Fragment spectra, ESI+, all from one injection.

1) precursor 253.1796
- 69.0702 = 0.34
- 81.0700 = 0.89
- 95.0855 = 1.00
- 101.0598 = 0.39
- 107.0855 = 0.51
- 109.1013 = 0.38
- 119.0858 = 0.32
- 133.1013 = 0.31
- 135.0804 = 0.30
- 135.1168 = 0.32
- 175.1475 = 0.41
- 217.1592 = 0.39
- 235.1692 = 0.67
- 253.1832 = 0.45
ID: Neutral losses: H2O to 235.1692, 2 H2O to 217.1592. Low-mass fragments fit 135.1168 C10H15+, 135.0804 C9H11O+, 133.1013 C10H13+, 119.0858 C9H11+, 109.1013 C8H13+, 107.0855 C8H11+, 101.0598 C5H9O2+, 95.0855 C7H11+, 81.0700 C6H9+, 69.0702 C5H9+. Observed at 2.6 min.

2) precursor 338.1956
- 55.0547 = 0.05 = C4H7+
- 72.0808 = 0.03 = C4H10N+
- 84.0809 = 0.14 = C5H10N+
- 101.0596 = 0.12 = C5H9O2+
- 124.0391 = 0.19 = C6H6NO2+
- 194.8363 = 0.03
- 202.1226 = 0.03 = C13H16NO+
- 220.1338 = 0.20 = C13H18NO2+
- 237.1235 = 0.20
- 238.1240 = 0.03
- 238.1442 = 0.12 = C13H20NO3+
- 276.1950 = 0.04 = C17H26NO2+
- 320.1884 = 0.03
- 338.1972 = 1.00 = precursor
ID: Ion formula probably C18H28NO5+. This scan alone may not settle the call. Observed at 2.5 min.
Ranked candidates for C18H27NO5 [M+H]+: Neosarranicine, CC=C(C)C(=O)OC1CCN2CCC(COC(=O)C(=CC)CO)C12 (0.14); 3,6-tigloyloxy-7-hydroxytropane, CC=C(C)C(=O)OC1CC2C(O)C(OC(=O)C(C)=CC)C(C1)N2C (0.06); not listed (0.80)

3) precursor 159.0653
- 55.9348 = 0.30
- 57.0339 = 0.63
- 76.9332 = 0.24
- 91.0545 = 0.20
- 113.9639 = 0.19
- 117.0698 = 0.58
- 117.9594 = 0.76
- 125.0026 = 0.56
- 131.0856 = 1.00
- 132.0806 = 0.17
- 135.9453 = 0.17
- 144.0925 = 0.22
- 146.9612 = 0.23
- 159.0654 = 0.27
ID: Low-mass fragments fit 91.0545 C7H7+, 57.0339 C3H5O+. Often a marker: 91.0545 (benzyl or tropylium); isomers are possible. Observed at 2.7 min.

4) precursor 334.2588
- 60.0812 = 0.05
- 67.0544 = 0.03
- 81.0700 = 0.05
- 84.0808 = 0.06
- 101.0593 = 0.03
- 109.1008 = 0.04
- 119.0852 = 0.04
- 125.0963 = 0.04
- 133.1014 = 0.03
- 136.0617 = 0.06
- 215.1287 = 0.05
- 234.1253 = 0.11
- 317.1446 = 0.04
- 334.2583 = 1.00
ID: Low-mass fragments fit 136.0617 C5H6N5+, 133.1014 C10H13+, 125.0963 C8H13O+, 119.0852 C9H11+, 109.1008 C8H13+, 84.0808 C5H10N+, 81.0700 C6H9+, 67.0544 C5H7+, 60.0812 C3H10N+. Often a marker: 136.0617 (protonated adenine), 84.0808 (lysine or pipecolate immonium); isomers are possible. Observed at 2.6 min.

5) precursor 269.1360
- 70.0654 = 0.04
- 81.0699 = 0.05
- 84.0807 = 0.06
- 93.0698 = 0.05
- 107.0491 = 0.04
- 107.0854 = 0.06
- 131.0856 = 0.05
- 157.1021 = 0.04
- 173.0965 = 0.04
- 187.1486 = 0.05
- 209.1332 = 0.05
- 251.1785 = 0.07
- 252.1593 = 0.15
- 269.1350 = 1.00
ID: Low-mass fragments fit 131.0856 C10H11+, 107.0854 C8H11+, 93.0698 C7H9+, 84.0807 C5H10N+, 81.0699 C6H9+, 70.0654 C4H8N+. Often a marker: 84.0807 (lysine or pipecolate immonium), 70.0654 (proline immonium); isomers are possible. Observed at 2.6 min.

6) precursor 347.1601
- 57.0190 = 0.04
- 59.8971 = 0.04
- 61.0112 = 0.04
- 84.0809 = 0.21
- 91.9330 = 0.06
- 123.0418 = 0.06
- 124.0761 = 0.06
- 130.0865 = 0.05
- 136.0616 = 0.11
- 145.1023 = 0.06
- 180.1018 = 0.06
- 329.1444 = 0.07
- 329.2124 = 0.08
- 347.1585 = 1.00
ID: Ion formula probably C18H23N2O5+. Observed at 2.5 min.

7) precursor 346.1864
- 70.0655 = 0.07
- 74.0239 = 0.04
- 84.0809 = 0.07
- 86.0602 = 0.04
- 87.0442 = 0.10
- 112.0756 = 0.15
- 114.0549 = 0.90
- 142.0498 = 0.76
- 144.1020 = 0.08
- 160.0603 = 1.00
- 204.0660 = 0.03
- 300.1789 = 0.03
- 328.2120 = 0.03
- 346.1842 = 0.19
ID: Low-mass fragments fit 144.1020 C7H14NO2+, 142.0498 C6H8NO3+, 114.0549 C5H8NO2+, 112.0756 C6H10NO+, 87.0442 C4H7O2+, 84.0809 C5H10N+, 70.0655 C4H8N+. Observed at 2.6 min.

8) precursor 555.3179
- 93.8662 = 0.03
- 99.0918 = 0.04
- 100.0756 = 1.00 = C5H10NO+
- 155.1183 = 0.12 = C8H15N2O+
- 167.1145 = 0.03
- 171.1498 = 0.17 = C9H19N2O+
- 225.0914 = 0.04 = C15H13O2+
- 421.2132 = 0.03
- 537.3071 = 0.16 = C30H41N4O5+
- 555.3163 = 0.29 = precursor
ID: Ion formula probably C30H43N4O6+. This scan alone may not settle the call. Observed at 2.5 min.

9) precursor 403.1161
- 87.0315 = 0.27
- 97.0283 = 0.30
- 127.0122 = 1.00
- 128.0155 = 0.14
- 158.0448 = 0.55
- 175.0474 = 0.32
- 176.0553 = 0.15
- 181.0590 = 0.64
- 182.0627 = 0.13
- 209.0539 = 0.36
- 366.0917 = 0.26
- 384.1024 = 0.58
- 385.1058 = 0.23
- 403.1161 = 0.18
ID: Low-mass fragments fit 158.0448 C6H8NO4+, 97.0283 C5H5O2+. Observed at 2.6 min.

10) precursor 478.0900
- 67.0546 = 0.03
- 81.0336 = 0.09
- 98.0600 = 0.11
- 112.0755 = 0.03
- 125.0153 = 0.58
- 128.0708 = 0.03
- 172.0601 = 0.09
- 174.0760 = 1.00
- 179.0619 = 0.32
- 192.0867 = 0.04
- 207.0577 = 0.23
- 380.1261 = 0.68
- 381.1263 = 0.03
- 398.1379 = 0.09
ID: Low-mass fragments fit 98.0600 C5H8NO+, 81.0336 C5H5O+. Observed at 2.6 min.

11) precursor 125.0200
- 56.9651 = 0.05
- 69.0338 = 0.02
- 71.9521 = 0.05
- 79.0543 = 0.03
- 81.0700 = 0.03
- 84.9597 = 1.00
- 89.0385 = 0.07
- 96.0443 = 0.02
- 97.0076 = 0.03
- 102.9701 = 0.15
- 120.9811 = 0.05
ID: Reads as inorganic or metal-containing ion. Observed at 2.5 min.

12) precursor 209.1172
- 67.0546 = 0.11 = C5H7+
- 79.0543 = 0.10 = C6H7+
- 93.0698 = 0.12 = C7H9+
- 107.0855 = 0.18 = C8H11+
- 121.1012 = 0.46 = C9H13+
- 131.0855 = 0.53 = C10H11+
- 135.1167 = 0.47 = C10H15+
- 145.1011 = 0.67 = C11H13+
- 147.0803 = 0.12 = C10H11O+
- 149.0961 = 1.00 = C10H13O+
- 163.1116 = 0.75 = C11H15O+
- 167.1066 = 0.23 = C10H15O2+
- 191.1065 = 0.59 = C12H15O2+
- 209.1167 = 0.47 = precursor
ID: [M+H-H2O]+ of C12H18O4; a weak lead is 12-hydroxyjasmonic acid, O=C(O)CC1CCC(=O)C1CC=CCCO or something close to it. Observed at 2.7 min.
Ranked candidates for C12H18O4 [M+H-H2O]+: 12-hydroxyjasmonic acid, O=C(O)CC1CCC(=O)C1CC=CCCO (0.22); 4'-hydroxyjasmonic acid, CC(O)C=CCC1C(=O)CCC1CC(=O)O (0.06); not listed (0.72)

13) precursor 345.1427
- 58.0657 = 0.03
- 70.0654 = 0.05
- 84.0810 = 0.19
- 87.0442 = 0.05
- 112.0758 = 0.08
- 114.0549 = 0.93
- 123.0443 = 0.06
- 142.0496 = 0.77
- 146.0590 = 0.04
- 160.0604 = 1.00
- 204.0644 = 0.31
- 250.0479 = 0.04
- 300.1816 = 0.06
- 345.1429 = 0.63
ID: Low-mass fragments fit 160.0604 C6H10NO4+, 142.0496 C6H8NO3+, 123.0443 C7H7O2+, 114.0549 C5H8NO2+, 112.0758 C6H10NO+, 84.0810 C5H10N+. Often a marker: 84.0810 (lysine or pipecolate immonium); isomers are possible. Observed at 2.6 min.

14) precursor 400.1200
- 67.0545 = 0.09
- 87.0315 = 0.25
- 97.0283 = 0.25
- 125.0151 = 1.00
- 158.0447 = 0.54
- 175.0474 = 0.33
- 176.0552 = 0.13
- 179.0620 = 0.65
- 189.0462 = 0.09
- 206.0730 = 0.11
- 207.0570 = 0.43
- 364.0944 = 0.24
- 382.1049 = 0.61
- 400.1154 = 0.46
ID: Ion formula probably C15H23NNaO10+. This ion alone may not settle the call. Observed at 2.6 min.

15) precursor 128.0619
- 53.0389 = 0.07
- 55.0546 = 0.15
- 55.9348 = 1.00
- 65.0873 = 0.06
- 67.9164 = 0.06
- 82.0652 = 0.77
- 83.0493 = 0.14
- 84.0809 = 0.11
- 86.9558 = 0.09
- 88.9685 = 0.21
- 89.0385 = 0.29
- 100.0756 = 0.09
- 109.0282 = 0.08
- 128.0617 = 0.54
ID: Low-mass fragments fit 89.0385 C7H5+, 53.0389 C4H5+. Observed at 2.5 min.

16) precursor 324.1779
- 55.0547 = 0.04 = C4H7+
- 72.0809 = 0.01 = C4H10N+
- 84.0807 = 0.02 = C5H10N+
- 101.0597 = 0.06 = C5H9O2+
- 123.0807 = 0.01 = C8H11O+
- 166.0865 = 0.02 = C9H12NO2+
- 181.0975 = 0.11
- 189.0898 = 0.02
- 206.1178 = 0.05 = C12H16NO2+
- 223.1438 = 0.02
- 224.1261 = 0.07 = C10H19NNaO3+
- 306.0756 = 0.01
- 306.1685 = 0.07 = C15H25NNaO4+
- 324.1781 = 1.00 = precursor
ID: Ion formula probably C15H27NNaO5+. This scan alone may not settle the call. Observed at 2.7 min.

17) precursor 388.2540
- 70.0656 = 0.10
- 72.0811 = 0.06
- 77.8877 = 0.04
- 84.0810 = 0.11
- 89.0597 = 1.00 = C4H9O2+ (piece *CCOCCO)
- 113.0602 = 0.19 = C6H9O2+
- 130.0863 = 0.07
- 133.0858 = 0.79 = C6H13O3+ (piece *CCOCCOCCO)
- 144.1013 = 0.05
- 177.1130 = 0.19 = C8H17O4+ (piece *CCOCCOCCOCCO)
- 227.1765 = 0.06
- 371.2291 = 0.11
ID: [M+NH4]+ of C16H34O9, probably Octaethylene glycol, OCCOCCOCCOCCOCCOCCOCCOCCO. Likely class: Organooxygen compounds. Observed at 2.5 min.
Ranked candidates for C16H34O9 [M+NH4]+: Octaethylene glycol, OCCOCCOCCOCCOCCOCCOCCOCCO (0.88); not listed (0.12)

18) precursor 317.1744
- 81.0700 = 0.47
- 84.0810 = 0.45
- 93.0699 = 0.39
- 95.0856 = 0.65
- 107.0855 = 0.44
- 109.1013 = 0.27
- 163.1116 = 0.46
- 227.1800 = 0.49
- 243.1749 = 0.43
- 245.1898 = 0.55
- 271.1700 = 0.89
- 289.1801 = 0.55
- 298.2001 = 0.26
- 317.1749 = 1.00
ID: Neutral losses: CO to 289.1801, CH2O2 to 271.1700, C2H2O3 to 243.1749. Low-mass fragments fit 163.1116 C11H15O+, 109.1013 C8H13+, 107.0855 C8H11+, 95.0856 C7H11+, 93.0699 C7H9+, 84.0810 C5H10N+, 81.0700 C6H9+. Often a marker: 84.0810 (lysine or pipecolate immonium); isomers are possible. Observed at 2.6 min.

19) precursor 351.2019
- 70.0654 = 0.02
- 84.0808 = 0.10 = C5H10N+
- 109.1245 = 0.02
- 178.1228 = 0.06 = C11H16NO+
- 196.1328 = 0.04
- 234.1111 = 0.11 = C11H14N4O2+•
- 278.1853 = 0.04
- 305.1966 = 1.00 = C16H25N4O2+
- 351.2032 = 0.50 = precursor
ID: Ion formula probably C17H27N4O4+. Observed at 2.6 min.

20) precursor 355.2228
- 82.0652 = 0.77 = C5H8N+
- 84.0808 = 1.00 = C5H10N+
- 98.0600 = 0.15 = C5H8NO+
- 130.0862 = 0.24 = C6H12NO2+
- 208.1328 = 0.11 = C12H18NO2+
- 210.1485 = 0.06 = C12H20NO2+
- 226.1436 = 0.03
- 228.1596 = 0.02
- 240.1590 = 0.02
- 274.1796 = 0.08 = C17H24NO2+
- 291.2061 = 0.26 = C17H27N2O2+
- 309.2167 = 0.35 = C17H29N2O3+
- 310.2206 = 0.03
- 355.2224 = 0.71 = precursor
ID: Ion formula probably C18H31N2O5+. This scan alone may not settle the call. Observed at 2.6 min.

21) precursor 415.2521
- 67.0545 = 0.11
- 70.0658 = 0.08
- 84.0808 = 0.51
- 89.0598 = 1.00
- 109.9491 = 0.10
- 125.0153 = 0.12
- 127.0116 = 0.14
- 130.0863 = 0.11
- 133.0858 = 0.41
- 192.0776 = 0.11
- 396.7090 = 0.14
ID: Low-mass fragments fit 133.0858 C6H13O3+, 130.0863 C6H12NO2+, 89.0598 C4H9O2+, 84.0808 C5H10N+, 67.0545 C5H7+. Often a marker: 133.0858 (polyethylene glycol unit), 89.0598 (polyethylene glycol unit), 84.0808 (lysine or pipecolate immonium); isomers are possible. Observed at 2.7 min.

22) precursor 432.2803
- 70.0655 = 0.03
- 84.0810 = 0.05
- 87.0440 = 0.10 = C4H7O2+
- 89.0597 = 1.00 = C4H9O2+ (piece *CCOCCO)
- 116.0704 = 0.03
- 133.0858 = 0.61 = C6H13O3+ (piece *CCOCCOCCO)
- 140.0702 = 0.03
- 149.0582 = 0.03
- 167.0708 = 0.03
- 177.0550 = 0.04
- 177.1115 = 0.16 = C8H17O4+ (piece *CCOCCOCCOCCO)
- 244.1325 = 0.02
- 415.2532 = 0.12 = C18H39O10+
ID: [M+NH4]+ of C18H38O10, probably Nonaethylene glycol, OCCOCCOCCOCCOCCOCCOCCOCCOCCO. Likely class: Organooxygen compounds. Observed at 2.7 min.
Ranked candidates for C18H38O10 [M+NH4]+: Nonaethylene glycol, OCCOCCOCCOCCOCCOCCOCCOCCOCCO (0.87); not listed (0.13)

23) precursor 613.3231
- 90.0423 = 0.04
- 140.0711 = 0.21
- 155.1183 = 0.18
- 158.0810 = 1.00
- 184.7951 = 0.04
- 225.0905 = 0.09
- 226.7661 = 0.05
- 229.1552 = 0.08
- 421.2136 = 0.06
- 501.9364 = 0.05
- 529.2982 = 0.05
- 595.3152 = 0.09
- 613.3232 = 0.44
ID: Low-mass fragments fit 158.0810 C7H12NO3+, 155.1183 C8H15N2O+, 140.0711 C7H10NO2+. Observed at 2.6 min.

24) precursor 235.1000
- 84.0807 = 0.08 = C5H10N+
- 93.0697 = 0.08 = C7H9+
- 95.0856 = 0.04 = C7H11+
- 96.0807 = 0.46 = C6H10N+
- 101.0597 = 0.07
- 107.0852 = 0.07 = C8H11+
- 119.0854 = 0.04 = C9H11+
- 125.0151 = 0.11 = C7H6Cl+
- 136.1119 = 0.18 = C9H14N+
- 152.0261 = 0.36 = C8H7ClN+
- 170.0956 = 0.04 = C12H12N+
- 175.1483 = 0.14
- 206.0729 = 0.42 = C12H13ClN+
- 235.0993 = 1.00 = precursor
ID: Likely formula C13H15ClN2 ([M+H]+, ion C13H16ClN2+). Observed at 2.5 min.

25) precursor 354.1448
- 82.0654 = 0.38 = C5H8N+
- 84.0807 = 0.80 = C5H10N+
- 130.0652 = 0.54 = C9H8N+
- 134.0601 = 0.16 = C8H8NO+
- 150.0549 = 1.00 = C8H8NO2+
- 152.0706 = 0.67 = C8H10NO2+
- 159.0926 = 0.15
- 163.0869 = 0.38 = C9H11N2O+
- 207.0771 = 0.30 = C10H11N2O3+
- 225.0871 = 0.30 = C10H13N2O4+
- 275.1190 = 0.31 = C18H15N2O+
- 281.1272 = 0.55 = C17H17N2O2+
- 291.2075 = 0.16
- 310.1562 = 0.15 = C18H20N3O2+
ID: [M+H]+ of C19H19N3O4; best candidate, uncertain: Cc1ncc(CO)c(C2NC(C(=O)O)Cc3c2[nH]c2ccccc32)c1O. Observed at 2.6 min.
Ranked candidates for C19H19N3O4 [M+H]+: Cc1ncc(CO)c(C2NC(C(=O)O)Cc3c2[nH]c2ccccc32)c1O (0.51); not listed (0.49)

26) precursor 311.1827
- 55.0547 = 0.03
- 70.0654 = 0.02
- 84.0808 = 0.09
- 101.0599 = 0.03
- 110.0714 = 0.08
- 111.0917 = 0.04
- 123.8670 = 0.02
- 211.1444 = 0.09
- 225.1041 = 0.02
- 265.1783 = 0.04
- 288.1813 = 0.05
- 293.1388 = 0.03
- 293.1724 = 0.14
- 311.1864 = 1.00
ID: Neutral losses: H2O to 293.1724, CH2O2 to 265.1783. Tentative formulas, best first: C13H23N6O3+ 0.85. If right, neutral C13H22N6O3, [M+H]+. If C13H23N6O3+: fragments: 293.1724 C13H21N6O2+, 211.1444 C11H19N2O2+, 111.0917 C6H11N2+, 110.0714 C5H8N3+, 101.0599 C5H9O2+, 84.0808 C5H10N+, 70.0654 C4H8N+, 55.0547 C4H7+. Observed at 2.5 min.

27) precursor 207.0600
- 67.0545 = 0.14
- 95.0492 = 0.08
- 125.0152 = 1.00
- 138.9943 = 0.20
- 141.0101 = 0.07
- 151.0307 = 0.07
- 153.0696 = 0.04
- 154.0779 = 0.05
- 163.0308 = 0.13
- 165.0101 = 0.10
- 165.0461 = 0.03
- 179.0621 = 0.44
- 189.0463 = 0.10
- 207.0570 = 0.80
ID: Low-mass fragments fit 95.0492 C6H7O+, 67.0545 C5H7+. Observed at 2.5 min.

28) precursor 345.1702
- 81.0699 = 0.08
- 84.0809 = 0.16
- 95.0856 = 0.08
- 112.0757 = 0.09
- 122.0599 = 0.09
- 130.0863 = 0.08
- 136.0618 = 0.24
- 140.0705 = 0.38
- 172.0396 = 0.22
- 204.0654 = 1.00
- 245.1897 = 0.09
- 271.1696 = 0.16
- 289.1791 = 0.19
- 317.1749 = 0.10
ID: Neutral losses: CO to 317.1749, C2H2O3 to 271.1696. Low-mass fragments fit 140.0705 C7H10NO2+, 136.0618 C5H6N5+, 130.0863 C6H12NO2+, 122.0599 C7H8NO+, 112.0757 C6H10NO+, 95.0856 C7H11+, 84.0809 C5H10N+, 81.0699 C6H9+. Often a marker: 136.0618 (protonated adenine), 84.0809 (lysine or pipecolate immonium); isomers are possible. Observed at 2.7 min.

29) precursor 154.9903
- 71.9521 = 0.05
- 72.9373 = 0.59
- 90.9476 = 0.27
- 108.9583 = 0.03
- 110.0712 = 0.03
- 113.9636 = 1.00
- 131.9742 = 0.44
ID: Reads as inorganic or metal-containing ion. Observed at 2.5 min.

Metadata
Organism: Mus musculus
MS platform: Q Exactive
Run details: sleep: sleep deprivation; latitude and longitude as deposited: 42.06 N, 87.67 W; material: stool; time: surgery; extract: methanol-water (1:1); strain: C57BL/6N; treatment: BBS (control); method: C18 reverse phase, positive mode, Q Exactive
Title: ONR Primary - Stool
